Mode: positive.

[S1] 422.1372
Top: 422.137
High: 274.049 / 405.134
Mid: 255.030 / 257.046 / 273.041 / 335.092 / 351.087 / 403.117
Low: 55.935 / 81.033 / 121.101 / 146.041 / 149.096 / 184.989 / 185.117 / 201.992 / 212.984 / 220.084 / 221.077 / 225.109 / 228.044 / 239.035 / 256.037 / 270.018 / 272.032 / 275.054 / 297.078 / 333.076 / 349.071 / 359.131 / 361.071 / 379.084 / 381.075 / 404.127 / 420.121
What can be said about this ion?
Probably not a sample metabolite as such: iron adduct ion, FeC17H33NO5Cl+. (p = 0.76). Retention time: 2.1 min.

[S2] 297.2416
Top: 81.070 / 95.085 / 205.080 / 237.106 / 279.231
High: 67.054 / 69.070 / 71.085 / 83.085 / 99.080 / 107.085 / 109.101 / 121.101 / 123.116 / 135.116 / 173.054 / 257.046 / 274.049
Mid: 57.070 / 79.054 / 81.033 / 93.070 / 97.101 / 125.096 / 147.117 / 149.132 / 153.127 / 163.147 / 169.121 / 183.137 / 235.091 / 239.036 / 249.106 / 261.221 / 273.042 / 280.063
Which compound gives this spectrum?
Ion formula C18H33O3+; adduct and structure open. (p = 1.00). Retention time: 2.1 min.
Peaks:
- 57.070 C4H9+
- 67.054 C5H7+
- 69.070 C5H9+
- 71.085 C5H11+
- 79.054 C6H7+
- 81.033 C5H5O+
- 81.070 C6H9+
- 83.085 C6H11+
- 93.070 C7H9+
- 95.085 C7H11+
- 97.101 C7H13+
- 99.080 C6H11O+
- 107.085 C8H11+
- 109.101 C8H13+
- 123.116 C9H15+
- 125.096 C8H13O+
- 135.116 C10H15+
- 147.117 C11H15+
- 149.132 C11H17+
- 153.127 C10H17O+
- 163.147 C12H19+
- 169.121 C10H17O2+
- 183.137 C11H19O2+
- 261.221 C18H29O+ (2 H2O lost)
- 279.231 C18H31O2+ (H2O lost)

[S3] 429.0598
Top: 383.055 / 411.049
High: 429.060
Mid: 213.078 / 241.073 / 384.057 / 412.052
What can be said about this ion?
Losses from the precursor: H2O to 411.049, CH2O2 to 383.055. Formula candidates: C18H19Cl2N2O6+, score 0.70. Top candidate: [M+H]+ of C18H18Cl2N2O6. Under C18H19Cl2N2O6+: main product ions: 411.049 C18H17Cl2N2O5+, 383.055 C17H17Cl2N2O4+, 241.073 C11H14ClN2O2+, 213.078 C10H14ClN2O+. Retention time: 2.1 min.

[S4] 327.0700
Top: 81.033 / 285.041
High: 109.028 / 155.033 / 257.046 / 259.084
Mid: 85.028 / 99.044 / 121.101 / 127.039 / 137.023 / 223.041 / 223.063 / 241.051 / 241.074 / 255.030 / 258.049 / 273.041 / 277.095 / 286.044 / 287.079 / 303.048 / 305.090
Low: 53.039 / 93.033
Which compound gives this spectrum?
Tentative composition C14H15O9+. Retention time: 2.2 min.

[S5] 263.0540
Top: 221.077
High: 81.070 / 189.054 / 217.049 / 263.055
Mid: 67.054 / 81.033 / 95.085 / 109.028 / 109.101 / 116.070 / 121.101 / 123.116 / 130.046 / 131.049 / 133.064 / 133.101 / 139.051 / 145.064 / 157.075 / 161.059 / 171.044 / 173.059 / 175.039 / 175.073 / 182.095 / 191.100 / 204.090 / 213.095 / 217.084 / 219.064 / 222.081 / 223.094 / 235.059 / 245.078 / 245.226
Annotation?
Tentative composition C13H11O6+. Another ion of the same compound would help confirm this. Retention time: 2.2 min.

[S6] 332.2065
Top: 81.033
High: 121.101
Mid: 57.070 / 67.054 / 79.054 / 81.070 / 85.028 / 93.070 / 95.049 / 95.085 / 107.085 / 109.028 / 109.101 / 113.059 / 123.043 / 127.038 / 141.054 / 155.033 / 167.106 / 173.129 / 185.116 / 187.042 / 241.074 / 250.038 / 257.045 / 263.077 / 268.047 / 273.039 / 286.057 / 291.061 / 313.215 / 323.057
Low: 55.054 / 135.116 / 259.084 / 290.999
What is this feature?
Tentative composition C16H30NO6+. A better scan would help confirm this. (p = 0.61). Retention time: 2.2 min.
Peaks:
- 55.054 C4H7+
- 57.070 C4H9+
- 67.054 C5H7+
- 79.054 C6H7+
- 81.033 C5H5O+
- 81.070 C6H9+
- 85.028 C4H5O2+
- 93.070 C7H9+
- 95.049 C6H7O+
- 95.085 C7H11+
- 107.085 C8H11+
- 109.028 C6H5O2+
- 109.101 C8H13+
- 113.059 C6H9O2+
- 123.043 C7H7O2+
- 127.038 C6H7O3+
- 135.116 C10H15+
- 141.054 C7H9O3+
- 155.033 C7H7O4+
- 167.106 C10H15O2+
- 185.116 C10H17O3+

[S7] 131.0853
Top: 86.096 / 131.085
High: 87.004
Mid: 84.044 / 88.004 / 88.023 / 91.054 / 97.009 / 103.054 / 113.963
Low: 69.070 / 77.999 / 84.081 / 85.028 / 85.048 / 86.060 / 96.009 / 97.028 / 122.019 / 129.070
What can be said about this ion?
Losses from the precursor: C2H4 to 103.054. By mass alone: 129.070 C10H9+, 103.054 C8H7+, 91.054 C7H7+. Often a marker: 91.054 (benzyl or tropylium); isomers are possible. Retention time: 2.2 min.

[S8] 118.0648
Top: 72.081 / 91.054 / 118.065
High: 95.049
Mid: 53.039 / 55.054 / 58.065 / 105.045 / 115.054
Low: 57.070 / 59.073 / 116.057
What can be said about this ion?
Tentative composition C8H8N+. Retention time: 2.2 min.

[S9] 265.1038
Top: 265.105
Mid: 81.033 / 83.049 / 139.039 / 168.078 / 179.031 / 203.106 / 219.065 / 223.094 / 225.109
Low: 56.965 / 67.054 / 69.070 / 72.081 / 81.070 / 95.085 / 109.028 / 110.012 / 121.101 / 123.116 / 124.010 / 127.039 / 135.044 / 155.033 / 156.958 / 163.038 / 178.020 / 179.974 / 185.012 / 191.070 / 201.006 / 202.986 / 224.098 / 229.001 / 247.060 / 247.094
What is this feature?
Tentative composition C12H18NaO5+. Another ion of the same compound would help confirm this. (p = 0.62). Retention time: 2.3 min.
Peaks:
- 67.054 C5H7+
- 69.070 C5H9+
- 81.033 C5H5O+
- 81.070 C6H9+
- 83.049 C5H7O+
- 95.085 C7H11+
- 109.028 C6H5O2+
- 123.116 C9H15+
- 127.039 C6H7O3+
- 135.044 C8H7O2+
- 139.039 C7H7O3+
- 155.033 C7H7O4+
- 163.038 C9H7O3+
- 168.078 C9H12O3+•
- 179.031 C7H8NaO4+ (C5H10O lost)
- 191.070 C11H11O3+ (CH7NaO2 lost)
- 223.094 C10H16NaO4+ (C2H2O lost)
- 265.105 precursor

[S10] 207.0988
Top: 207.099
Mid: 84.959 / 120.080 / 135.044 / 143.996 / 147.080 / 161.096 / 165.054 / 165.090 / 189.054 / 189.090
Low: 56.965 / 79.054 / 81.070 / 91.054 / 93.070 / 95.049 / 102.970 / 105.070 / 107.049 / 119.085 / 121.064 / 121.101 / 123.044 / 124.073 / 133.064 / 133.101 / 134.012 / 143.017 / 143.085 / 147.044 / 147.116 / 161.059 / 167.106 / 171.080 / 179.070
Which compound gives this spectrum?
By mass alone: 95.049 C6H7O+, 93.070 C7H9+, 81.070 C6H9+, 79.054 C6H7+. Retention time: 2.3 min.

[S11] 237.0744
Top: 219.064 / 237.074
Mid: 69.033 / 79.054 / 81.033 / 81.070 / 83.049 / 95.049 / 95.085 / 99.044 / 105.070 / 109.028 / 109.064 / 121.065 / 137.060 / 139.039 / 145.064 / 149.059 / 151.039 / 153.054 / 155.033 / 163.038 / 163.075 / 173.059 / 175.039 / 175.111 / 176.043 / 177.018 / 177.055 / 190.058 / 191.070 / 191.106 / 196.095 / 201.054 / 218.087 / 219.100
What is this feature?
Ion formula C12H13O5+; adduct and structure open. A better scan would help confirm this. (p = 0.95). Retention time: 2.3 min.
Peaks:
- 69.033 C4H5O+
- 79.054 C6H7+
- 81.033 C5H5O+
- 81.070 C6H9+
- 83.049 C5H7O+
- 95.049 C6H7O+
- 99.044 C5H7O2+
- 105.070 C8H9+
- 109.028 C6H5O2+
- 109.064 C7H9O+
- 121.065 C8H9O+
- 137.060 C8H9O2+
- 139.039 C7H7O3+ (C5H6O2 lost)
- 145.064 C10H9O+ (C2H4O4 lost)
- 149.059 C9H9O2+ (C3H4O3 lost)
- 151.039 C8H7O3+ (C4H6O2 lost)
- 153.054 C8H9O3+ (C4H4O2 lost)
- 155.033 C7H7O4+ (C5H6O lost)
- 163.038 C9H7O3+ (C3H6O2 lost)
- 163.075 C10H11O2+ (C2H2O3 lost)
- 173.059 C11H9O2+ (CH2O2 + H2O lost)
- 175.039 C10H7O3+ (C2H6O2 lost)
- 177.018 C9H5O4+ (C3H8O lost)
- 177.055 C10H9O3+ (C2H4O2 lost)
- 191.070 C11H11O3+ (CH2O2 lost)
- 201.054 C12H9O3+ (2 H2O lost)
- 219.064 C12H11O4+ (H2O lost)
- 237.074 precursor

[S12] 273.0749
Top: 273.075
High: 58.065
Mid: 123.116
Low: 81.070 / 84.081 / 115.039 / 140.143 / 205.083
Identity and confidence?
Tentative composition C15H13O5+. Retention time: 2.4 min.

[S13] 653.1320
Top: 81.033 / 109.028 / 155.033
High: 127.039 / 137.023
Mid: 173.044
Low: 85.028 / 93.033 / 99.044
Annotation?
Formula candidates: C28H29O18+, score 0.88. Top candidate: [M+H]+ of C28H28O18. Under C28H29O18+: peaks explained: 173.044 C7H9O5+, 155.033 C7H7O4+, 137.023 C7H5O3+, 127.039 C6H7O3+, 109.028 C6H5O2+, 99.044 C5H7O2+, 93.033 C6H5O+, 85.028 C4H5O2+, 81.033 C5H5O+. Retention time: 2.4 min.

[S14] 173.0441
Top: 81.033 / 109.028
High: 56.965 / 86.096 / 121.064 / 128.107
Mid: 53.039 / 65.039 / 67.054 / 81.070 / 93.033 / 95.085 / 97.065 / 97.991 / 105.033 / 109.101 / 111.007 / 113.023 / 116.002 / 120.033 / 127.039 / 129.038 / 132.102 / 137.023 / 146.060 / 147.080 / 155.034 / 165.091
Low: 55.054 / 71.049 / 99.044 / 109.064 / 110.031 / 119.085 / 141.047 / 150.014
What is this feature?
Losses from the precursor: 2 H2O to 137.023, CH2O2 + H2O to 109.028. By mass alone: 155.034 C7H7O4+, 127.039 C6H7O3+, 113.023 C5H5O3+, 111.007 C5H3O3+, 109.028 C6H5O2+, 97.065 C6H9O+, 93.033 C6H5O+, 81.033 C5H5O+, 67.054 C5H7+, 65.039 C5H5+, 53.039 C4H5+. Retention time: 2.4 min.

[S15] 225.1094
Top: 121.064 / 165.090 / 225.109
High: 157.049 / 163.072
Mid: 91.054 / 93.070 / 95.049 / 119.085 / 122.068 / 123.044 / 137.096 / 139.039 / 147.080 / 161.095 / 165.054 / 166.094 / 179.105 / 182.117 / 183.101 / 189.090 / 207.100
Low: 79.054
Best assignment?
Tentative composition C10H18NaO4+. (p = 0.72). Retention time: 2.4 min.
Peaks:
- 79.054 C6H7+
- 91.054 C7H7+
- 93.070 C7H9+
- 95.049 C6H7O+
- 119.085 C9H11+
- 121.064 C8H9O+
- 123.044 C7H7O2+
- 137.096 C9H13O+ (CH5NaO3 lost)
- 147.080 C10H11O+ (H7NaO3 lost)
- 163.072 C8H12NaO2+ (C2H6O2 lost)
- 165.090 C10H13O2+ (H5NaO2 lost)
- 183.101 C10H15O3+ (H3NaO lost)
- 225.109 precursor

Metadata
Species: Alternaria
MS platform: Q Exactive
Study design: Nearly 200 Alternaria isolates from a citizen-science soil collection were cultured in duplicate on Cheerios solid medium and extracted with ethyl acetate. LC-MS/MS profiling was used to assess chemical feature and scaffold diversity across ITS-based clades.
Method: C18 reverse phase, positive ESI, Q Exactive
Material: fungal culture extract
Extract: ethyl acetate
Time: 3 weeks
Data set: Chemical and Genetic Fungal Diversity
MassIVE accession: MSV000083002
